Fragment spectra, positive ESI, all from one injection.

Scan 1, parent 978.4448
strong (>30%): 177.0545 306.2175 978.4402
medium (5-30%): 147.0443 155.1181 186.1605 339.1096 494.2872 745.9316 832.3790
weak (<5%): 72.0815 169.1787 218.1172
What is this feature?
Ion formula probably C47H68N3O19+. Confidence 0.53. RT 119 s.
Peak assignments: 978.4402 C47H68N3O19+ precursor; 339.1096 C16H19O8+; 306.2175 C17H28N3O2+; 218.1172 C13H16NO2+; 186.1605 C9H20N3O+; 177.0545 C10H9O3+; 155.1181 C8H15N2O+; 147.0443 C9H7O2+; 72.0815 C4H10N+

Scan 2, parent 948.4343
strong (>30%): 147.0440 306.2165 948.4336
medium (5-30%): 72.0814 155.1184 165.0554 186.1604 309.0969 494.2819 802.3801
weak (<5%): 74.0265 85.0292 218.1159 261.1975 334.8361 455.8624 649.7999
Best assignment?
Mass differences fit C6H10O4 to 802.3801. Fragments with one fitting formula: 155.1184 C8H15N2O+, 72.0814 C4H10N+. RT 118 s.

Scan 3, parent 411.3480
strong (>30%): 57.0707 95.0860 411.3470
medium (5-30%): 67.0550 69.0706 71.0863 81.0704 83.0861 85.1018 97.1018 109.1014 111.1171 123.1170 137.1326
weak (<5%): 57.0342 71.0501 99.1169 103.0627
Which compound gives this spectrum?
Ion formula probably C25H47O4+. RT 61 s.
Peak assignments: 411.3470 C25H47O4+ precursor; 137.1326 C10H17+; 123.1170 C9H15+; 111.1171 C8H15+; 109.1014 C8H13+; 99.1169 C7H15+; 97.1018 C7H13+; 95.0860 C7H11+; 85.1018 C6H13+; 83.0861 C6H11+; 81.0704 C6H9+; 71.0863 C5H11+; 71.0501 C4H7O+; 69.0706 C5H9+; 67.0550 C5H7+; 57.0707 C4H9+; 57.0342 C3H5O+

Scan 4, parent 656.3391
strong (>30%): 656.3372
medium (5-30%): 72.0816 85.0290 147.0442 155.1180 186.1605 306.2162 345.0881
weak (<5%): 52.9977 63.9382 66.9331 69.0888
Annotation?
Ion formula probably C31H50N3O12+. Confidence 0.53. RT 117 s.
Peak assignments: 656.3372 C31H50N3O12+ precursor; 345.0881 C20H13N2O4+; 186.1605 C9H20N3O+; 155.1180 C8H15N2O+; 147.0442 C9H7O2+; 85.0290 C4H5O2+; 72.0816 C4H10N+

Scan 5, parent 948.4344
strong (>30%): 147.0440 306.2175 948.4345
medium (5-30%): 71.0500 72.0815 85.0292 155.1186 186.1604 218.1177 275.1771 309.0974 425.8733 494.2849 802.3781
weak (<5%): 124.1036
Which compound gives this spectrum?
Mass differences fit C6H10O4 to 802.3781. Fragments with one fitting formula: 155.1186 C8H15N2O+, 85.0292 C4H5O2+, 72.0815 C4H10N+, 71.0500 C4H7O+. RT 118 s.

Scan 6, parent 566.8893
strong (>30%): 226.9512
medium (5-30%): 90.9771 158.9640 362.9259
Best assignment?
Likely inorganic or metal-containing ion. Confidence 0.80. RT 107 s.

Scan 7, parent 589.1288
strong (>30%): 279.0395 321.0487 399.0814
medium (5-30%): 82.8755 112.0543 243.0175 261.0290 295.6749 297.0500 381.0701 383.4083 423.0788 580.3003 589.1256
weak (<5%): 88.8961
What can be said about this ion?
Tentative formulas, best first: C26H25N2O14+ 0.15. RT 113 s.

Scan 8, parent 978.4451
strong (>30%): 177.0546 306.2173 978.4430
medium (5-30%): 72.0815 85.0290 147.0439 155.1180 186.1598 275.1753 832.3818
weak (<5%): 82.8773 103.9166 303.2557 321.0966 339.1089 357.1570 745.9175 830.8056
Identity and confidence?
Ion formula probably C47H68N3O19+. Confidence 0.53. RT 118 s.
Peak assignments: 978.4430 C47H68N3O19+ precursor; 339.1089 C16H19O8+; 321.0966 C16H17O7+; 306.2173 C17H28N3O2+; 275.1753 C16H23N2O2+; 186.1598 C9H20N3O+; 177.0546 C10H9O3+; 155.1180 C8H15N2O+; 147.0439 C9H7O2+; 85.0290 C4H5O2+; 72.0815 C4H10N+

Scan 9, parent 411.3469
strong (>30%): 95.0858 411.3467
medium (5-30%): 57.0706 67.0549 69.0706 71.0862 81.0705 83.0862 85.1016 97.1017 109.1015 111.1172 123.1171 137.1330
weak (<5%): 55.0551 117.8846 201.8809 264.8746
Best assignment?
Ion formula probably C25H47O4+. RT 62 s.
Peak assignments: 411.3467 C25H47O4+ precursor; 137.1330 C10H17+; 123.1171 C9H15+; 111.1172 C8H15+; 109.1015 C8H13+; 97.1017 C7H13+; 95.0858 C7H11+; 85.1016 C6H13+; 83.0862 C6H11+; 81.0705 C6H9+; 71.0862 C5H11+; 69.0706 C5H9+; 67.0549 C5H7+; 57.0706 C4H9+; 55.0551 C4H7+

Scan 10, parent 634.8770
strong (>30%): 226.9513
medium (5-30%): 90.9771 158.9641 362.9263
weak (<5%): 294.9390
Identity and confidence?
Likely inorganic or metal-containing ion. Confidence 0.80. RT 107 s.

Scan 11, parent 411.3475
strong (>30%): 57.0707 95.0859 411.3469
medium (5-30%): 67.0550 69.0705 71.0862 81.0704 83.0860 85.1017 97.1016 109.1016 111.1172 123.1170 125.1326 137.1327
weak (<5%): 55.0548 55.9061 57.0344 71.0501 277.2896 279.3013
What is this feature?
Ion formula probably C25H47O4+. RT 62 s.
Peak assignments: 411.3469 C25H47O4+ precursor; 277.2896 C20H37+; 137.1327 C10H17+; 125.1326 C9H17+; 123.1170 C9H15+; 111.1172 C8H15+; 109.1016 C8H13+; 97.1016 C7H13+; 95.0859 C7H11+; 85.1017 C6H13+; 83.0860 C6H11+; 81.0704 C6H9+; 71.0862 C5H11+; 71.0501 C4H7O+; 69.0705 C5H9+; 67.0550 C5H7+; 57.0707 C4H9+; 57.0344 C3H5O+; 55.0548 C4H7+

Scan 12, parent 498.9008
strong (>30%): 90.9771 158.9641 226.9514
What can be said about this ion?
Likely salt cluster ion: C7H3O10F6Na6+. Confidence 0.96. RT 108 s.

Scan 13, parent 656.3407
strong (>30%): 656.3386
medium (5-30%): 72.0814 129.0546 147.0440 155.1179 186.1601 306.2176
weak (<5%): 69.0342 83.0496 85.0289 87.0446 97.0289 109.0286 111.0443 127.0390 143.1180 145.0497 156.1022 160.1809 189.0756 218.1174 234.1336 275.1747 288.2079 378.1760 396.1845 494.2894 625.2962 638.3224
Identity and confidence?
Ion formula probably C31H50N3O12+. Confidence 0.53. RT 116 s.
Peak assignments: 656.3386 C31H50N3O12+ precursor; 625.2962 C30H45N2O12+ (loss of CH5N); 378.1760 C16H28NO9+; 306.2176 C17H28N3O2+; 288.2079 C17H26N3O+; 275.1747 C16H23N2O2+; 218.1174 C13H16NO2+; 189.0756 C8H13O5+; 186.1601 C9H20N3O+; 160.1809 C8H22N3+; 155.1179 C8H15N2O+; 147.0440 C9H7O2+; 145.0497 C6H9O4+; 143.1180 C7H15N2O+; 129.0546 C6H9O3+; 127.0390 C6H7O3+; 111.0443 C6H7O2+; 87.0446 C4H7O2+; 85.0289 C4H5O2+; 83.0496 C5H7O+; 72.0814 C4H10N+; 69.0342 C4H5O+

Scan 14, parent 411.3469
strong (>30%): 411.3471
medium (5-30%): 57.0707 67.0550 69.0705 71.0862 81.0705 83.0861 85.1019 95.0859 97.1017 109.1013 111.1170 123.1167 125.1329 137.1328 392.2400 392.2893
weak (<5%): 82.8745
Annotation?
Ion formula probably C25H47O4+. RT 63 s.
Peak assignments: 411.3471 C25H47O4+ precursor; 137.1328 C10H17+; 125.1329 C9H17+; 123.1167 C9H15+; 111.1170 C8H15+; 109.1013 C8H13+; 97.1017 C7H13+; 95.0859 C7H11+; 85.1019 C6H13+; 83.0861 C6H11+; 81.0705 C6H9+; 71.0862 C5H11+; 69.0705 C5H9+; 67.0550 C5H7+; 57.0707 C4H9+

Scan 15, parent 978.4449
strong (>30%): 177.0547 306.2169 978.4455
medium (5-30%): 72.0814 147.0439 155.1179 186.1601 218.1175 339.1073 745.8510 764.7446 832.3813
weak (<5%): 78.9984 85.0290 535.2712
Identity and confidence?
Ion formula probably C47H68N3O19+. Confidence 0.53. RT 119 s.
Peak assignments: 978.4455 C47H68N3O19+ precursor; 339.1073 C16H19O8+; 306.2169 C17H28N3O2+; 218.1175 C13H16NO2+; 186.1601 C9H20N3O+; 177.0547 C10H9O3+; 155.1179 C8H15N2O+; 147.0439 C9H7O2+; 85.0290 C4H5O2+; 72.0814 C4H10N+

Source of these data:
Species: Selaginella kraussiana
Instrument: Orbitrap Fusion
Sample: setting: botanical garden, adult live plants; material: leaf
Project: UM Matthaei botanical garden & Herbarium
